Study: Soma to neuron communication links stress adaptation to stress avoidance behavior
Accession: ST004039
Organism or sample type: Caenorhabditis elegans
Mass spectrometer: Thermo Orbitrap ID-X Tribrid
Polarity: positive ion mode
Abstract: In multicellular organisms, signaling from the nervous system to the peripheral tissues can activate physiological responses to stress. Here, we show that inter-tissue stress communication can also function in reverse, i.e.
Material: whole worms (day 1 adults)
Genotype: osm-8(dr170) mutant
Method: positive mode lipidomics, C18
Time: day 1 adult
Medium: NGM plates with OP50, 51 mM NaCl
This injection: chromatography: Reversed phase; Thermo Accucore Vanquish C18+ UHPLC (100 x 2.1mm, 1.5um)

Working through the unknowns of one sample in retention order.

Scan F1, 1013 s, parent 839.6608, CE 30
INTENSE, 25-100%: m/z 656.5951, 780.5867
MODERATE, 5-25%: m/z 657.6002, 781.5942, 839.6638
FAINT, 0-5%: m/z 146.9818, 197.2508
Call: Likely the lipid SM 41:1;O3 (C46H93N2O7P, [M+Na]+).
Assigned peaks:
146.9818 C2H5NaO4P+
780.5867 C43H84NNaO7P+ (loss of C3H9N)
839.6638 precursor

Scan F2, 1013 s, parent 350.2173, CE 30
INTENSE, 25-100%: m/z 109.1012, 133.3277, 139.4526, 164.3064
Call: Tentative composition C16H32NO7+. Another ion of the same compound would help confirm this. Some main peaks are unassigned, so the spectrum may be mixed.

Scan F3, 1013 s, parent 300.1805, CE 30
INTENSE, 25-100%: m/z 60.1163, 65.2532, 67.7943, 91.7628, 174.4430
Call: Tentative composition C15H26NO5+. Another ion of the same compound would help confirm this. Some main peaks are unassigned, so the spectrum may be mixed.

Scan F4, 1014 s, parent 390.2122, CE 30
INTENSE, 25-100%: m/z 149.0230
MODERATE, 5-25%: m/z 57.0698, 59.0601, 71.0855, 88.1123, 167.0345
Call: Fragments with one fitting formula: 88.1123 C5H14N+, 71.0855 C5H11+, 59.0601 C2H7N2+, 57.0698 C4H9+. The spectrum may be mixed.

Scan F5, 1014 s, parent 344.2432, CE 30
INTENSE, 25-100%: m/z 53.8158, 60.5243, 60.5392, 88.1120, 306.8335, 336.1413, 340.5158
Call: Tentative composition C18H34NO5+. Another ion of the same compound would help confirm this. Some main peaks are unassigned, so the spectrum may be mixed. The spectrum may be mixed.

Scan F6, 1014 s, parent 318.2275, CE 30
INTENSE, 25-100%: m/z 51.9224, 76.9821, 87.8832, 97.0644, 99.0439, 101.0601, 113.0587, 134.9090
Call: Tentative composition C16H32NO5+. This scan alone may not settle the call. The spectrum may be mixed.
Assigned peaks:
97.0644 C6H9O+
99.0439 C5H7O2+
101.0601 C5H9O2+
113.0587 C6H9O2+

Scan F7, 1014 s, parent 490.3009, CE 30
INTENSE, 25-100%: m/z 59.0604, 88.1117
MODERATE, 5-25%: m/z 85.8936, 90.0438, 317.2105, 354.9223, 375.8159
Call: Fragments with one fitting formula: 88.1117 C5H14N+, 59.0604 C2H7N2+. The spectrum may be mixed.

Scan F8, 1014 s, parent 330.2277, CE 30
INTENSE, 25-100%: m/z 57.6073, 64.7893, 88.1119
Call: Tentative composition C17H32NO5+. This scan alone may not settle the call. The spectrum may be mixed.
Assigned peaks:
88.1119 C5H14N+
Candidates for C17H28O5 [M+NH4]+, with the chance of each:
Arteether, CCOC1OC2OC3(C)CCC4C(C)CCC(C1C)C24OO3, p=0.21
not listed, p=0.79

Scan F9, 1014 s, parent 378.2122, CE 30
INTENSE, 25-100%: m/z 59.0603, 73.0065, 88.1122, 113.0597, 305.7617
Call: Ion formula C17H32NO8+; adduct and structure open. This scan alone may not settle the call.
Assigned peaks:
88.1122 C5H14N+
113.0597 C6H9O2+

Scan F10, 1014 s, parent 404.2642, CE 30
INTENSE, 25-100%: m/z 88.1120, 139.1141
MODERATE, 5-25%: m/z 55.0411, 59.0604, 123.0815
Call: Tentative composition C20H38NO7+. This scan alone may not settle the call.
Assigned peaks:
88.1120 C5H14N+

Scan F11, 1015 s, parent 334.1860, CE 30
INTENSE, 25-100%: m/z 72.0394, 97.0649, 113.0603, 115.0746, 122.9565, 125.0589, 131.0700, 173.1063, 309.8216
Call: Tentative composition C15H28NO7+. This scan alone may not settle the call.
Assigned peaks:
97.0649 C6H9O+
113.0603 C6H9O2+
115.0746 C6H11O2+
125.0589 C7H9O2+
131.0700 C6H11O3+

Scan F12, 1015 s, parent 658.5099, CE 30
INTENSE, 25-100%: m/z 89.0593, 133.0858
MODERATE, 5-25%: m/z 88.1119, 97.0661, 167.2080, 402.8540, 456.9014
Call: Tentative composition C33H72NO11+. Class: Organooxygen compounds.
Assigned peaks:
89.0593 C4H9O2+
133.0858 C6H13O3+

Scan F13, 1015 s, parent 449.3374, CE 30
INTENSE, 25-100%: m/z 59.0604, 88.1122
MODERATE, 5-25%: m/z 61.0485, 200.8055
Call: Tentative composition C26H45N2O4+. This scan alone may not settle the call. The spectrum may be mixed.
Assigned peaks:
59.0604 C2H7N2+
88.1122 C5H14N+

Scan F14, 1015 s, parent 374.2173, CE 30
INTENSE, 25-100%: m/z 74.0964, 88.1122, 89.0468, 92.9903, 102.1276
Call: Tentative composition C18H32NO7+. This scan alone may not settle the call. The spectrum may be mixed.
Assigned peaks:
74.0964 C4H12N+
88.1122 C5H14N+
102.1276 C6H16N+

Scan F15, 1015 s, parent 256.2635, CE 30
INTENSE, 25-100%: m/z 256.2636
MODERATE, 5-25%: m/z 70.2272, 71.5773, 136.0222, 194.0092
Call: Tentative composition C16H34NO+. Possibly formed in the source.

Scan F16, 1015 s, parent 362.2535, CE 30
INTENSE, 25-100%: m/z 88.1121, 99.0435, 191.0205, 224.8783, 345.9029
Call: Tentative composition C18H36NO6+. This scan alone may not settle the call. The spectrum may be mixed.

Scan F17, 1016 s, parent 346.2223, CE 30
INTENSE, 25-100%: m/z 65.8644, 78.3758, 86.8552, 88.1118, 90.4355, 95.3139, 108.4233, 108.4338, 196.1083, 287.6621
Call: Ion formula C17H32NO6+; adduct and structure open. This scan alone may not settle the call. Some main peaks are unassigned, so the spectrum may be mixed.

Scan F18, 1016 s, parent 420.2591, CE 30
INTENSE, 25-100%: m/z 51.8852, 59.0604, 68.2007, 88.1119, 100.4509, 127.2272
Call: Tentative composition C20H38NO8+. This scan alone may not settle the call. Some main peaks are unassigned, so the spectrum may be mixed.

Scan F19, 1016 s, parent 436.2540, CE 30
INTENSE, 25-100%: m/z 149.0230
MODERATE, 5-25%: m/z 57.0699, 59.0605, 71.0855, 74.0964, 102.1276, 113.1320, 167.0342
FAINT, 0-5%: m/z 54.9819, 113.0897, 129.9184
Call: Fragments with one fitting formula: 113.1320 C8H17+, 102.1276 C6H16N+, 74.0964 C4H12N+, 71.0855 C5H11+, 59.0605 C2H7N2+, 57.0699 C4H9+. The spectrum may be mixed.

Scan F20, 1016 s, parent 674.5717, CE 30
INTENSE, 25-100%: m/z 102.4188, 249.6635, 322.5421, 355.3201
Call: Tentative composition C42H76NO5+.
Assigned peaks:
355.3201 C22H43O3+

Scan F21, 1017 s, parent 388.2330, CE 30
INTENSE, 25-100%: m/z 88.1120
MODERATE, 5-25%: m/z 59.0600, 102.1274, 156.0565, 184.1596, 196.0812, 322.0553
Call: Tentative composition C19H34NO7+. Another ion of the same compound would help confirm this. The spectrum may be mixed.
Assigned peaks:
88.1120 C5H14N+
102.1274 C6H16N+
156.0565 C11H8O+•
196.0812 C6H14NO6+ (loss of C13H20O)

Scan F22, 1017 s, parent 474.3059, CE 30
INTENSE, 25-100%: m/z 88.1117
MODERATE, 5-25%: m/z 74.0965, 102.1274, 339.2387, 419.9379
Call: Fragments with one fitting formula: 102.1274 C6H16N+, 88.1117 C5H14N+, 74.0965 C4H12N+. The spectrum may be mixed.

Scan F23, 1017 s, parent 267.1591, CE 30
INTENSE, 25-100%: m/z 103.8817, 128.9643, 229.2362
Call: Tentative composition C15H23O4+. This scan alone may not settle the call. Some main peaks are unassigned, so the spectrum may be mixed.

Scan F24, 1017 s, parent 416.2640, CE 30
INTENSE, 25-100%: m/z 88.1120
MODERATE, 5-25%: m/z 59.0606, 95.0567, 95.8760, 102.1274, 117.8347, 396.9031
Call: Fragments with one fitting formula: 102.1274 C6H16N+, 88.1120 C5H14N+, 59.0606 C2H7N2+. The spectrum may be mixed.

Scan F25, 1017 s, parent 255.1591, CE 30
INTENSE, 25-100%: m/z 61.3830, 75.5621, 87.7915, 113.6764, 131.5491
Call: Tentative composition C14H23O4+. This scan alone may not settle the call. Some main peaks are unassigned, so the spectrum may be mixed. The spectrum may be mixed.
